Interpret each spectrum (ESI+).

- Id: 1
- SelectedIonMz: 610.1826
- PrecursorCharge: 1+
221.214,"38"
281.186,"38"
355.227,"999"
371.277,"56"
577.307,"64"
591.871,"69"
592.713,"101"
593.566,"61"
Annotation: Likely siloxane background ion. A better scan would help confirm this. Retention time: 41.8 min.

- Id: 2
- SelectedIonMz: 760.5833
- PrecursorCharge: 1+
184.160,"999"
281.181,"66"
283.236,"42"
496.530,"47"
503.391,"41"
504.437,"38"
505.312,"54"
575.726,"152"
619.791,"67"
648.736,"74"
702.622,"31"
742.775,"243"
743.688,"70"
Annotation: Best ion formula, uncertain: C42H83NO8P+. A better scan would help confirm this. Some main peaks are unassigned, so the spectrum may be mixed. Retention time: 41.9 min.

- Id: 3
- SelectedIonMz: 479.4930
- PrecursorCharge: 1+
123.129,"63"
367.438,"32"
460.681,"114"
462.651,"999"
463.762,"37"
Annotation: Ion formula C31H63N2O+; adduct and structure open. A better scan would help confirm this. Some main peaks are unassigned, so the spectrum may be mixed. Retention time: 43.6 min.

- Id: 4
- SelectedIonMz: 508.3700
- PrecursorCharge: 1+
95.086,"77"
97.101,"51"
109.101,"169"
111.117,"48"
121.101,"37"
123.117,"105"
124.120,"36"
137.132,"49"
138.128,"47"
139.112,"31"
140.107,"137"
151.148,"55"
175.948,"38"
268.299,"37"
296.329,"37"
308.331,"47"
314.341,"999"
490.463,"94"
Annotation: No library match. No formula scored well. Fragments with one fitting formula: 151.148 C11H19+, 123.117 C9H15+, 109.101 C8H13+, 97.101 C7H13+, 95.086 C7H11+. Retention time: 43.0 min.

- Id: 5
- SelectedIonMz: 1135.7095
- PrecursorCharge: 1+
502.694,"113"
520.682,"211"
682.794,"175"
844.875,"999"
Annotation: Best ion formula, uncertain: C57H103N2O20+. A better scan would help confirm this. Some main peaks are unassigned, so the spectrum may be mixed. Retention time: 42.6 min.

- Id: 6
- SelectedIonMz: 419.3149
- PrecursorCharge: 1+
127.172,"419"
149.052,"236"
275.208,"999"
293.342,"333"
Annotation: Ion formula C26H43O4+; adduct and structure open. A better scan would help confirm this. Some main peaks are unassigned, so the spectrum may be mixed. Retention time: 44.5 min.

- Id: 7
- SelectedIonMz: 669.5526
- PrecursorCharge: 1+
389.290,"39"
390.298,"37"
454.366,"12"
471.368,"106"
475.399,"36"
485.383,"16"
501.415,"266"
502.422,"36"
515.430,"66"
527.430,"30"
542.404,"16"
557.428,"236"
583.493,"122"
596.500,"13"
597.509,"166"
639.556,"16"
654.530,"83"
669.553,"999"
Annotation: Likely inorganic or metal-containing ion. A better scan would help confirm this. Retention time: 40.9 min.

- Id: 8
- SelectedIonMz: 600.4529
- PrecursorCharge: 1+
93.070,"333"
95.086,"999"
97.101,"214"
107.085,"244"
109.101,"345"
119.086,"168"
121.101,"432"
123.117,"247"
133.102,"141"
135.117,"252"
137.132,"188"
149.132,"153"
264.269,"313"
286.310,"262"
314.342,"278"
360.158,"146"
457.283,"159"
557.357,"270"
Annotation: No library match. No formula scored well. Fragments with one fitting formula: 149.132 C11H17+, 137.132 C10H17+, 135.117 C10H15+, 133.102 C10H13+, 123.117 C9H15+, 121.101 C9H13+, 119.086 C9H11+, 109.101 C8H13+, 107.085 C8H11+, 97.101 C7H13+, 95.086 C7H11+, 93.070 C7H9+. Retention time: 43.7 min.

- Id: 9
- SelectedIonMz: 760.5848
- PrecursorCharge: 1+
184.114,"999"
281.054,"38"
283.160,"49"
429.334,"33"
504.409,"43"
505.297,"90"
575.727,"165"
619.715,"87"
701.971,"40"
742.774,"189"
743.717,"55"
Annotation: Best ion formula, uncertain: C42H83NO8P+. A better scan would help confirm this. Some main peaks are unassigned, so the spectrum may be mixed. Retention time: 43.1 min.

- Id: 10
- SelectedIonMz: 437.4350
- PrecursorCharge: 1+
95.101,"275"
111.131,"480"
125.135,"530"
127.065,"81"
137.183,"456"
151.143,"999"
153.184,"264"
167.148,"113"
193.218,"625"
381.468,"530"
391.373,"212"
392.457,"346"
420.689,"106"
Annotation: Ion formula C29H57O2+; adduct and structure open. A better scan would help confirm this. Some main peaks are unassigned, so the spectrum may be mixed. Retention time: 41.3 min.

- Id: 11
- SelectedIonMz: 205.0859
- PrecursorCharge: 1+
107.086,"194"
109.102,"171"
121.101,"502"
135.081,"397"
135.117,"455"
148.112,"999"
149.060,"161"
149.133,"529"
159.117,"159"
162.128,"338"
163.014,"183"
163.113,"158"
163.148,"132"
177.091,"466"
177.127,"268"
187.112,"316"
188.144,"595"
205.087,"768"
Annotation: Best ion formula, uncertain: C12H13O3+. The call may need more than this one scan. Retention time: 40.6 min.

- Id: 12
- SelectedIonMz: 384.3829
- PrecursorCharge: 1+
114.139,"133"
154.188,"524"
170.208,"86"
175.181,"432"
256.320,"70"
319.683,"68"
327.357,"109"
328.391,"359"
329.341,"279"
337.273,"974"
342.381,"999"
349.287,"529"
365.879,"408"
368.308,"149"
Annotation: Ion formula C24H50NO2+; adduct and structure open. Some main peaks are unassigned, so the spectrum may be mixed. Retention time: 42.0 min.

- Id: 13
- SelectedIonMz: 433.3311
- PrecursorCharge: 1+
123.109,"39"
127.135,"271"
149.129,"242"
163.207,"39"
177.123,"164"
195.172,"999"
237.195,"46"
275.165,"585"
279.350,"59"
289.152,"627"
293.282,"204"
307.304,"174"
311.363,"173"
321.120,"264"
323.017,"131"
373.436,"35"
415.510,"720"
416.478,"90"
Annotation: Best ion formula, uncertain: C27H45O4+. Some main peaks are unassigned, so the spectrum may be mixed. Retention time: 45.2 min.

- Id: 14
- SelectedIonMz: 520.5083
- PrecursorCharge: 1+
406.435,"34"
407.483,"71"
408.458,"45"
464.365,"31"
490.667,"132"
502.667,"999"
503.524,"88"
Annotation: Ion formula C34H66NO2+; adduct and structure open. A better scan would help confirm this. Some main peaks are unassigned, so the spectrum may be mixed. Retention time: 43.0 min.

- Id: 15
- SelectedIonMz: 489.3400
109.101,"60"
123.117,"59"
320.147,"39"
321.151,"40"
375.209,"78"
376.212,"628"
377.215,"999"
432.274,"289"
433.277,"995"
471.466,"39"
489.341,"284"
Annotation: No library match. Tentative formulas, best first: C26H49O8+ (score 0.36, explains 84%). Mass differences fit C4H8 to 433.277. Fragments with one fitting formula: 123.117 C9H15+, 109.101 C8H13+. Retention time: 42.5 min.

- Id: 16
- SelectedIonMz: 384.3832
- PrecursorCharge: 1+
103.075,"44" C5H11O2+
310.310,"530" C20H40NO+ (C4H10O lost)
323.331,"113" C22H43O+ (C2H7NO lost)
366.373,"999" C24H48NO+ (H2O lost)
384.384,"122" C24H50NO2+ (precursor)
Annotation: Tentatively the lipid NAE 22:0 (C24H49NO2, [M+H]+). Retention time: 43.0 min.

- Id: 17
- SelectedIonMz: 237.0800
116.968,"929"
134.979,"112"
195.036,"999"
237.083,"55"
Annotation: Probably not a sample metabolite as such: calcium adduct ion, CaC8H21O3S+. Retention time: 40.6 min.

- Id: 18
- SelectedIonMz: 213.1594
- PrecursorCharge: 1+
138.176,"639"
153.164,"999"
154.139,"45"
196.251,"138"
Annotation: Ion formula C11H21N2O2+; adduct and structure open. A better scan would help confirm this. Retention time: 43.0 min.

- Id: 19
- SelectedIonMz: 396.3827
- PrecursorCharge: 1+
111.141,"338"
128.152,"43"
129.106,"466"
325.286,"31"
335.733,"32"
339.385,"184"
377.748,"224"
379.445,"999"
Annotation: Best ion formula, uncertain: C25H50NO2+. A better scan would help confirm this. Some main peaks are unassigned, so the spectrum may be mixed. Retention time: 43.9 min.

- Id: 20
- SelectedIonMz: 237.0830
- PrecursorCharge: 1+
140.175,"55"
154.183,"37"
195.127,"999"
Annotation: Probably not a sample metabolite as such: calcium adduct ion, CaC8H21O3S+. A better scan would help confirm this. Retention time: 41.7 min.

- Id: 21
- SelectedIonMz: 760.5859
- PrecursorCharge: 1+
184.075,"999" C12H10NO+
281.140,"58" C15H21O5+
283.138,"50"
429.206,"32"
431.245,"51"
496.593,"30"
504.475,"44" C33H62NO2+
505.318,"70"
575.669,"220"
619.686,"139"
700.625,"43"
742.729,"253"
743.844,"64"
Annotation: Probably PC 34:1, C42H82NO8P, as [M+H]+. Retention time: 44.2 min.

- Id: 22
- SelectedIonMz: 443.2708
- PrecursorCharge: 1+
149.060,"63"
331.146,"313" C19H24O3P+
387.208,"954" C23H32O3P+ (C4H8 lost)
443.271,"999" C27H40O3P+ (precursor)
Annotation: Best ion formula, uncertain: C27H40O3P+. Likely class: Benzene and substituted derivatives. Retention time: 41.3 min.

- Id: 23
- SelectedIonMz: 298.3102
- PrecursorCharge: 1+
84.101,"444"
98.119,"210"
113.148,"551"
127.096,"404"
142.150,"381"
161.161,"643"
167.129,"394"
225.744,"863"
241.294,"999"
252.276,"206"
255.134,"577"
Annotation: Ion formula C19H40NO+; adduct and structure open. Some main peaks are unassigned, so the spectrum may be mixed. Retention time: 44.0 min.

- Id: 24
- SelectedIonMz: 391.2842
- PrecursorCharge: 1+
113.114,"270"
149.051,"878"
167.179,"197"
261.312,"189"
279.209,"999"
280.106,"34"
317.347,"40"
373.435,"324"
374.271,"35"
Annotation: Best ion formula, uncertain: C24H39O4+. Some main peaks are unassigned, so the spectrum may be mixed. Retention time: 42.9 min.

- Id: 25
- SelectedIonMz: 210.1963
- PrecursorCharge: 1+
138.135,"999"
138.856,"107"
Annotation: Ion formula C12H24N3+; adduct and structure open. A better scan would help confirm this. Some main peaks are unassigned, so the spectrum may be mixed. Retention time: 41.1 min.

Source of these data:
Organism or sample type: Homo sapiens
Instrument: LTQ Orbitrap Velos
Method: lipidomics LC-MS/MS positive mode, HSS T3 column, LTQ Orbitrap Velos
Material: primary human airway epithelial cells
Treatment: icMERS-CoV infection
Time: 48 h
Title: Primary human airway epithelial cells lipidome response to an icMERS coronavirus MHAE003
